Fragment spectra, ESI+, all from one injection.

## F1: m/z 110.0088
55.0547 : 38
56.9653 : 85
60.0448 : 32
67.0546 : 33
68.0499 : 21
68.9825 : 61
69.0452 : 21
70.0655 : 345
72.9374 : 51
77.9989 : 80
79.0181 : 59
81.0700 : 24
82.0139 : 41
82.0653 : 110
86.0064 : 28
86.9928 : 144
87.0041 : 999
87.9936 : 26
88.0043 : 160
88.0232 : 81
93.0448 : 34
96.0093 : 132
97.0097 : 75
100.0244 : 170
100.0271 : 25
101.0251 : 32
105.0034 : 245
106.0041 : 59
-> Probably not a sample metabolite as such: magnesium adduct ion, MgC3H4NO2+. Confidence 0.94. Retention 3.5 min.

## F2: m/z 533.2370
91.8888 : 89
95.0492 : 59 C6H7O+
95.0856 : 200 C7H11+
109.1014 : 476 C8H13+
121.1015 : 153 C9H13+
126.0222 : 98
133.1016 : 67 C10H13+
135.1173 : 105 C10H15+
141.0190 : 53 C6H5O4+
147.1172 : 96 C11H15+
159.1165 : 52 C12H15+
161.1327 : 114 C12H17+
162.0920 : 49
173.1325 : 59 C13H17+
175.1484 : 64 C13H19+
203.1796 : 82 C15H23+
257.2268 : 63 C19H29+
258.2302 : 57
275.2374 : 80 C19H31O+
285.2216 : 144 C20H29O+
286.2252 : 58
303.2321 : 228 C20H31O2+
304.2359 : 76
357.2038 : 999 C20H30NaO4+ (loss of C6H8O6)
358.2066 : 379
470.3991 : 49
479.2625 : 57
480.2643 : 50
-> Best ion formula, uncertain: C26H38NaO10+. Confidence 0.55. Retention 3.6 min.

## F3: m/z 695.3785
50.9930 : 56
91.8894 : 124
105.1416 : 63
112.1180 : 66
114.0928 : 54
119.0859 : 85 C9H11+
125.8524 : 52
126.0221 : 620 C2H8NO3S+
159.1171 : 100 C12H15+
191.1801 : 67 C14H23+
199.1485 : 80 C15H19+
208.0640 : 196 C7H14NO4S+
209.1328 : 190
213.1647 : 117 C16H21+
227.1432 : 166 C16H19O+
241.1586 : 69 C17H21O+
319.2415 : 300
337.2520 : 446
338.2569 : 98
388.8157 : 68
462.2670 : 999
463.2705 : 247
480.2772 : 258
-> Tentatively CC(CCC(=O)NCCS(=O)(=O)O)C1CCC2C3C(O)CC4CC(OC5OC(CO)C(O)C(O)C5O)CCC4(C)C3CC(O)C12C or a related isomer (C32H55NO12S, [M+NH4]+). Confidence 0.52. Retention 3.5 min.
Candidates for C32H55NO12S [M+NH4]+, with the chance of each: 0.16 CC(CCC(=O)NCCS(=O)(=O)O)C1CCC2C3C(O)CC4CC(OC5OC(CO)C(O)C(O)C5O)CCC4(C)C3CC(O)C12C; 0.84 something else

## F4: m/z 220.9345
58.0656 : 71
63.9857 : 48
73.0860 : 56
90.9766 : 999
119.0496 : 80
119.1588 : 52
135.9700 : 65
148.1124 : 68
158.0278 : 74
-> Likely inorganic or metal-containing ion. A better scan would help confirm this. Confidence 0.78. Retention 3.6 min.

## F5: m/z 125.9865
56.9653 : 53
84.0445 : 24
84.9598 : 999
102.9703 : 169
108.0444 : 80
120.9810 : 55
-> Probably not a sample metabolite as such: calcium adduct ion, CaC3H4NO2+. Confidence 0.65. Retention 3.8 min.

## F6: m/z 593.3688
67.0546 : 55 C5H7+
85.0285 : 159 C4H5O2+
85.0650 : 65 C5H9O+
91.8883 : 86
91.8908 : 71
97.0286 : 54 C5H5O2+
113.0597 : 72 C6H9O2+
121.1013 : 215 C9H13+
133.1015 : 67 C10H13+
145.1017 : 50 C11H13+
147.1171 : 95 C11H15+
150.8277 : 48
157.1011 : 140 C12H13+
159.1165 : 74 C12H15+
196.1517 : 59
206.0331 : 50
253.1950 : 484 C19H25+
254.1986 : 75
255.1680 : 49
271.2055 : 999 C19H27O+
272.2090 : 185
314.0005 : 91
327.3417 : 52
355.2632 : 78 C24H35O2+
413.3052 : 253 C27H41O3+ (loss of C6H12O6)
414.3084 : 82
431.3160 : 219 C27H43O4+ (loss of C6H10O5)
503.8575 : 62
-> C33H53O9+; most likely C33H52O9 as [M+H]+. No structure assigned. Class: Steroids and steroid derivatives. Confidence 0.89. Retention 3.5 min.

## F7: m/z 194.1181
58.0656 : 180 C3H8N+ (loss of C8H8O2)
69.9097 : 64
83.9299 : 122
89.0597 : 622
107.0854 : 86 C8H11+ (loss of C3H5NO2)
109.0652 : 70 C7H9O+ (loss of C4H7NO)
113.9639 : 83
123.0805 : 76 C8H11O+ (loss of C3H5NO)
125.9642 : 102
126.9723 : 138
130.0172 : 228
131.9512 : 122
133.0862 : 108
135.0443 : 513 C8H7O2+ (loss of C3H9N)
135.1169 : 287 C10H15+ (loss of CHNO2)
136.1201 : 61
137.0962 : 86 C9H13O+ (loss of C2H3NO)
141.9702 : 72
149.0600 : 160 C9H9O2+ (loss of C2H7N)
149.0962 : 57 C10H13O+ (loss of CH3NO)
149.9617 : 171
151.0970 : 84
154.9671 : 68
163.0391 : 65
170.9729 : 93
172.9779 : 152
188.2366 : 68
194.1181 : 999 C11H16NO2+ precursor
-> Best ion formula, uncertain: C11H16NO2+. The call may need more than this one scan. Confidence 0.83. Retention 3.6 min.
Candidates, with the chance of each: 0.16 (3-carboxyphenyl)methyl-trimethylazanium, C[N+](C)(C)Cc1cccc(C(=O)O)c1 as [M]+; 0.12 (4-carboxyphenyl)methyl-trimethylazanium, C[N+](C)(C)Cc1ccc(C(=O)O)cc1 as [M]+; 0.08 1,3-Benzodioxolylbutanamine, CCC(N)Cc1ccc2c(c1)OCO2 as [M+H]+; 0.64 something else

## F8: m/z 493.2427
79.0543 : 75 C6H7+
85.0283 : 88 C4H5O2+
95.0856 : 89 C7H11+
97.0648 : 78 C6H9O+
105.0700 : 99 C8H9+
107.0856 : 268 C8H11+
109.1014 : 107 C8H13+
121.1013 : 378 C9H13+
130.0347 : 70
131.0860 : 138 C10H11+
133.1015 : 102 C10H13+
147.1170 : 94 C11H15+
159.1169 : 84 C12H15+
171.1169 : 237 C13H15+
173.1327 : 151 C13H17+
193.1223 : 106 C12H17O2+
213.1640 : 127 C16H21+
223.0052 : 71
253.1949 : 280 C19H25+
259.1693 : 78 C17H23O2+
260.2232 : 72
271.2052 : 189 C19H27O+
299.2008 : 999 C20H27O2+ (loss of C6H10O7)
300.2037 : 321
336.2574 : 71
406.1961 : 78
409.6984 : 77
472.8757 : 92
-> Best ion formula, uncertain: C26H37O9+. Confidence 0.70. Retention 3.6 min.

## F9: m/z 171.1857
72.0447 : 23
72.0811 : 90 C4H10N+ (loss of C6H13N)
86.0965 : 57 C5H12N+ (loss of C5H11N)
88.9527 : 35
89.0710 : 58
100.1121 : 999 C6H14N+ (loss of C4H9N)
101.1155 : 68
113.1075 : 125 C6H13N2+ (loss of C4H10)
128.1436 : 52 C8H18N+ (loss of C2H5N)
130.9668 : 22
142.1467 : 467
143.1499 : 36
148.9774 : 28
171.1856 : 127 C10H23N2+ precursor
-> C10H23N2+; most likely C10H22N2 as [M+H]+. No structure assigned. Confidence 0.89. Retention 3.6 min.
Candidates for C10H22N2 [M+H]+, with the chance of each: 0.17 N,N,N',N'-tetraethylethene-1,2-diamine, CCN(C=CN(CC)CC)CC; 0.83 something else

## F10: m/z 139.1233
56.9652 : 45
67.0545 : 16 C5H7+ (loss of C3H8N2)
70.0655 : 76 C4H8N+ (loss of C4H7N)
72.0811 : 25 C4H10N+ (loss of C4H5N)
72.9374 : 33
74.0967 : 152 C4H12N+ (loss of C4H3N)
81.0337 : 26
91.8895 : 31
95.0856 : 14 C7H11+ (loss of CH4N2)
96.0808 : 29 C6H10N+ (loss of C2H5N)
97.0647 : 27
97.0761 : 90 C5H9N2+ (loss of C3H6)
98.0601 : 34
98.0965 : 112 C6H12N+ (loss of C2H3N)
99.0917 : 12 C5H11N2+ (loss of C3H4)
108.0445 : 22
111.0918 : 52 C6H11N2+ (loss of C2H4)
111.9684 : 67
112.0757 : 15
113.9639 : 46
116.9662 : 13
116.9720 : 34
121.0397 : 13
122.0603 : 28
125.1076 : 21 C7H13N2+ (loss of CH2)
126.0552 : 26
131.9743 : 14
139.1233 : 999 C8H15N2+ precursor
-> Best ion formula, uncertain: C8H15N2+. A better scan would help confirm this. Confidence 0.87. Retention 3.5 min.

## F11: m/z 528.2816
95.0859 : 25
107.0858 : 93 C8H11+
109.1014 : 52 C8H13+
121.1014 : 109 C9H13+
131.0859 : 59 C10H11+
133.1013 : 54 C10H13+
145.1015 : 24
147.1170 : 51 C11H15+
151.0070 : 22
169.1012 : 23
171.1168 : 90 C13H15+
173.1330 : 47 C13H17+
193.1230 : 48 C12H17O2+
197.1329 : 63 C15H17+
211.1490 : 29
253.1953 : 289 C19H25+
254.1986 : 76
255.2108 : 28
259.1693 : 35
271.2056 : 158 C19H27O+
289.2161 : 34
292.1969 : 25
299.2006 : 999 C20H27O2+
300.2039 : 228
317.2111 : 96 C20H29O3+
318.2167 : 31
338.7181 : 24
422.2036 : 27
-> C26H42NO10+; most likely C26H38O10 as [M+NH4]+. No structure assigned. Confidence 0.72. Retention 3.5 min.

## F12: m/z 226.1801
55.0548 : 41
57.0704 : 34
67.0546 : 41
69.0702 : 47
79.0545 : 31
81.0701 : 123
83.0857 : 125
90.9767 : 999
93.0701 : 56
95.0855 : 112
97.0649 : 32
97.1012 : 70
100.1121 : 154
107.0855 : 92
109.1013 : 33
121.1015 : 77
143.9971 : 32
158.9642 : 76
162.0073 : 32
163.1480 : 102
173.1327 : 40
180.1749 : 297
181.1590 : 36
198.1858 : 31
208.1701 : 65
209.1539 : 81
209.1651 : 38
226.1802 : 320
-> Best ion formula, uncertain: C13H24NO2+. Retention 3.8 min.

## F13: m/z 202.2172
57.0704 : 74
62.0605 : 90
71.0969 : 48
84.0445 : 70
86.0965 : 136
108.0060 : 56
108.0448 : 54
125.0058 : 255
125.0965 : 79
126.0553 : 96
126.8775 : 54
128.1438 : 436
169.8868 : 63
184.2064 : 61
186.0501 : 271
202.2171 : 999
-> C12H28NO+; most likely C12H27NO as [M+H]+. No structure assigned. Retention 3.7 min.

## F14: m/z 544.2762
85.0286 : 35
113.0235 : 33
125.0963 : 72 C8H13O+
135.1170 : 109 C10H15+
141.0185 : 23
147.1171 : 59 C11H15+
149.1326 : 72 C11H17+
159.1168 : 29
177.1275 : 20
205.1226 : 26
223.1329 : 305 C13H19O3+
224.1363 : 42
229.1950 : 46 C17H25+
235.1328 : 114 C14H19O3+
236.1364 : 21
241.1951 : 23
259.2055 : 27
269.1898 : 21
275.1639 : 23
287.2004 : 86 C19H27O2+
288.2039 : 22
299.2004 : 21
305.2111 : 999 C19H29O3+
306.2144 : 188
333.2065 : 31
-> Best ion formula, uncertain: C26H42NO11+. Confidence 0.69. Retention 3.7 min.

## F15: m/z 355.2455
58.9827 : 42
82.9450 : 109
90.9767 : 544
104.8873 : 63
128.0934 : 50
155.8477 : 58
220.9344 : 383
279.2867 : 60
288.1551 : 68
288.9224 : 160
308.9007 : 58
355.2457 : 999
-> Composition C18H36NaO5+; not identified further. Another ion of the same compound would help confirm this. Some main peaks are unassigned, so the spectrum may be mixed. Retention 3.8 min.

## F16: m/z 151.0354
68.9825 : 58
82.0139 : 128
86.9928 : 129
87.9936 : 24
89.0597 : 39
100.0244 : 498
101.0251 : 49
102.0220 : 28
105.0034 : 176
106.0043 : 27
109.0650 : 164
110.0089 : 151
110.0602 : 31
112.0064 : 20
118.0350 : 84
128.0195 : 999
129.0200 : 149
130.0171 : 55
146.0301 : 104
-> Probably not a sample metabolite as such: magnesium adduct ion, MgC5H7N2O2+. Confidence 0.79. Retention 3.5 min.

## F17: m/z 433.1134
61.9839 : 24
67.0547 : 41 C5H7+
68.0532 : 29
70.0452 : 28
84.0034 : 28
85.0284 : 29
121.1014 : 34
122.0270 : 47
126.0225 : 35
131.0497 : 94 C9H7O+
153.0185 : 129 C7H5O4+
180.1628 : 33
182.1192 : 32
236.2659 : 34
257.0807 : 999 C15H13O4+ (loss of C6H8O6)
258.0837 : 155
261.0883 : 36
336.2202 : 35
367.7560 : 39
-> Composition C21H21O10+; not identified further. A better scan would help confirm this. Confidence 0.98. Retention 3.6 min.

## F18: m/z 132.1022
60.0449 : 21
69.0702 : 49 C5H9+ (loss of CH5NO2)
70.0655 : 24
72.0810 : 100 C4H10N+ (loss of C2H4O2)
86.0965 : 999 C5H12N+ (loss of CH2O2)
87.0999 : 58
88.0044 : 29
88.0216 : 40
88.0757 : 57 C4H10NO+ (loss of C2H4O)
89.0020 : 21
97.0541 : 23
99.0033 : 22
105.0701 : 150
114.0913 : 35
132.1021 : 44 C6H14NO2+ precursor
-> Tentatively Leucine, CC(C)CC(N)C(=O)O or a related isomer (C6H13NO2, [M+H]+). Class: Carboxylic acids and derivatives. Confidence 0.69. Retention 3.8 min.
Candidates for C6H13NO2 [M+H]+, with the chance of each: 0.69 Leucine, CC(C)CC(N)C(=O)O; 0.05 Isoleucine, CCC(C)C(N)C(=O)O; 0.26 something else

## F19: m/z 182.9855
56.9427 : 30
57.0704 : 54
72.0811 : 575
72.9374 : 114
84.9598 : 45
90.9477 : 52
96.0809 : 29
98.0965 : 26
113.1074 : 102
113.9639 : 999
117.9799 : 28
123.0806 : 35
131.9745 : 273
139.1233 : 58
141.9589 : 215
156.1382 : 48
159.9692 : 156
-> Probably not a sample metabolite as such: iron adduct ion, FeC5H7N2O2+. Confidence 0.82. Retention 3.5 min.

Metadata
Organism or sample type: Mus musculus
MS platform: Q Exactive
Preparation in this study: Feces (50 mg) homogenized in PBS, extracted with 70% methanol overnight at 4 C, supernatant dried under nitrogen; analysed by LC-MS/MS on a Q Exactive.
Sample metadata: genotype: germ-free; material: feces; treatment: none (germ-free)
Project: Mono-Colonized GF Reporter Mice
